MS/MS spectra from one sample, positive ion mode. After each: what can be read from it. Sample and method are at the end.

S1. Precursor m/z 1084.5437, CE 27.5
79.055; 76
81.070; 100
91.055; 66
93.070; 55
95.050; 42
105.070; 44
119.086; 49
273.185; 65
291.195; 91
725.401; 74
Low-mass fragments fit 119.086 C9H11+, 105.070 C8H9+, 95.050 C6H7O+, 93.070 C7H9+, 91.055 C7H7+, 81.070 C6H9+, 79.055 C6H7+. Commonly read as 91.055 (benzyl or tropylium), though other structures fit.

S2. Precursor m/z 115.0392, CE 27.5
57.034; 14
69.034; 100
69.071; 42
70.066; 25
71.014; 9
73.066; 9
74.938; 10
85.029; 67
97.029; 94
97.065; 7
Neutral losses: H2O to 97.029, CH2O to 85.029, CH2O2 to 69.034. Low-mass fragments fit 97.029 C5H5O2+, 85.029 C4H5O2+, 71.014 C3H3O2+, 69.034 C4H5O+.

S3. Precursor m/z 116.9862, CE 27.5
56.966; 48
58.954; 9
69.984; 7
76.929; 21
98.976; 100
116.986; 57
Likely inorganic or metal-containing ion. (p = 0.80).

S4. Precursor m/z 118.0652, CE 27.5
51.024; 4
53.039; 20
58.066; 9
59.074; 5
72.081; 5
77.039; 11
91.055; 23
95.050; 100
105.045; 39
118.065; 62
Tentative composition C8H8N+. Much of the strong signal is not assigned to this ion.

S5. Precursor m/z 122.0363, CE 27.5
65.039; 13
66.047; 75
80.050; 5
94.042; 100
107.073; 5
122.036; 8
Neutral losses: CO to 94.042. Low-mass fragments fit 65.039 C5H5+.

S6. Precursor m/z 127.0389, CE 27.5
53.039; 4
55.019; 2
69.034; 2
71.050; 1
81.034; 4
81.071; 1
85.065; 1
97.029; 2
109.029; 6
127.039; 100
Neutral losses: H2O to 109.029, CH2O to 97.029, CH2O2 to 81.034, C2H2O3 to 53.039. Low-mass fragments fit 109.029 C6H5O2+, 97.029 C5H5O2+, 81.034 C5H5O+, 71.050 C4H7O+, 69.034 C4H5O+, 55.019 C3H3O+, 53.039 C4H5+.

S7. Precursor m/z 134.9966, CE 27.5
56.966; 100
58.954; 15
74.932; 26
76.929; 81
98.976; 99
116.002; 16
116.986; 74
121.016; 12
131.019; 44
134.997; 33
Likely inorganic or metal-containing ion. (p = 0.65).

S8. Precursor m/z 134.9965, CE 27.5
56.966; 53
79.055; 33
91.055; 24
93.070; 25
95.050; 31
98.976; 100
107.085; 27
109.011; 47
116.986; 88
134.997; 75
Neutral losses: H2O to 116.986, 2 H2O to 98.976.

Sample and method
Species named by the depositors: Aconitum carmichaelii
Mass spectrometer: Q Exactive
Dataset: Reference metabolome of Aconitum carmichaelii, several tissues, redundant spectra removed
